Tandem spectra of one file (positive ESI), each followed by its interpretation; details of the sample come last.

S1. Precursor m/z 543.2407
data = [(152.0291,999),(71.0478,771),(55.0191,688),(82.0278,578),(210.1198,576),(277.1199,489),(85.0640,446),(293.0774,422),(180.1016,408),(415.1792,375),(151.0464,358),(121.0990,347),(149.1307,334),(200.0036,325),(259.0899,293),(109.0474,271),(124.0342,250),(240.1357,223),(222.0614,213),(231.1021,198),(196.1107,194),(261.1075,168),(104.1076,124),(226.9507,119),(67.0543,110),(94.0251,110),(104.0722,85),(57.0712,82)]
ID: Low-mass fragments fit 104.1076 C5H14NO+, 82.0278 C4H4NO+, 67.0543 C5H7+. Eluted at 12.9 min.

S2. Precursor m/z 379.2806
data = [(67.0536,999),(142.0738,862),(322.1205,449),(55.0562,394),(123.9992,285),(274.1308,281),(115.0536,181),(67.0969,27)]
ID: Low-mass fragments fit 115.0536 C9H7+, 67.0536 C5H7+. Eluted at 12.9 min.

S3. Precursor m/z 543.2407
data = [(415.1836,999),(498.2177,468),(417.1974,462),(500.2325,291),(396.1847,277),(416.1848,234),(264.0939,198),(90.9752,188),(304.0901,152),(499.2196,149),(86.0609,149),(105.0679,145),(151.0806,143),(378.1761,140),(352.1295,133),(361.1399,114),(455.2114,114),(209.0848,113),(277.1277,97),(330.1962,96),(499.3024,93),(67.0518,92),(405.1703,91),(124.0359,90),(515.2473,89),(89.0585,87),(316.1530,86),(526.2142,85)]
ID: Neutral losses: HNCO to 500.2325, CH3NO to 498.2177. Low-mass fragments fit 86.0609 C4H8NO+. Eluted at 12.9 min.

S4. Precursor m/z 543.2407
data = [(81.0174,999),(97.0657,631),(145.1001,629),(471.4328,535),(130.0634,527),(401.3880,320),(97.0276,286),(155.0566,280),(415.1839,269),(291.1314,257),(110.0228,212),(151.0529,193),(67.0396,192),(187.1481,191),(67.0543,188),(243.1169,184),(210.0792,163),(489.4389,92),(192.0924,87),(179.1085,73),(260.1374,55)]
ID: Low-mass fragments fit 110.0228 C5H4NO2+, 67.0543 C5H7+. Eluted at 12.9 min.

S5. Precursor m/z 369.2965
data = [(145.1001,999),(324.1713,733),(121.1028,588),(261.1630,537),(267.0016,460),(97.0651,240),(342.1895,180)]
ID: Best ion formula, uncertain: C20H42NaO4+. Another ion of the same compound would help confirm this. Some main peaks are unassigned, so the spectrum may be mixed. Eluted at 12.9 min.

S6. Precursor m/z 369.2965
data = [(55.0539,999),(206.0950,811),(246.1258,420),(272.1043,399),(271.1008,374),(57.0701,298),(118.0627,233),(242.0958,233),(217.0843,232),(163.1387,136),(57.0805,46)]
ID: Best ion formula, uncertain: C20H42NaO4+. Another ion of the same compound would help confirm this. Some main peaks are unassigned, so the spectrum may be mixed. Eluted at 12.9 min.

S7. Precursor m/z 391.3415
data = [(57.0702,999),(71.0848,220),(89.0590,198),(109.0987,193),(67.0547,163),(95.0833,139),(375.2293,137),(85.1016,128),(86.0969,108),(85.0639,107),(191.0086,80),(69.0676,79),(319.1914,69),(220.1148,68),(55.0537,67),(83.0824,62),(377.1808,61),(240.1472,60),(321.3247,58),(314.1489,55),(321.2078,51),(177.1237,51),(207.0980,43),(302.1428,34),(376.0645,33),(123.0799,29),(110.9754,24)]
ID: Low-mass fragments fit 89.0590 C4H9O2+, 86.0969 C5H12N+, 85.1016 C6H13+, 71.0848 C5H11+, 67.0547 C5H7+, 57.0702 C4H9+, 55.0537 C4H7+. Possible markers: 89.0590 (polyethylene glycol unit). Eluted at 12.9 min.

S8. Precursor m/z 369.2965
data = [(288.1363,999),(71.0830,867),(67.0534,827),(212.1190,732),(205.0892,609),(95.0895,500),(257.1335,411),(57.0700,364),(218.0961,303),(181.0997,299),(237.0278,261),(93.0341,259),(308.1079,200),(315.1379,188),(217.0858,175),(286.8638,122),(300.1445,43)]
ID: Best ion formula, uncertain: C20H42NaO4+. Another ion of the same compound would help confirm this. Some main peaks are unassigned, so the spectrum may be mixed. Eluted at 13.0 min.

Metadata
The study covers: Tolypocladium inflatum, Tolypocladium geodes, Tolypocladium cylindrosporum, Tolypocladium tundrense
MS platform: 6545 Q-TOF LC/MS
Preparation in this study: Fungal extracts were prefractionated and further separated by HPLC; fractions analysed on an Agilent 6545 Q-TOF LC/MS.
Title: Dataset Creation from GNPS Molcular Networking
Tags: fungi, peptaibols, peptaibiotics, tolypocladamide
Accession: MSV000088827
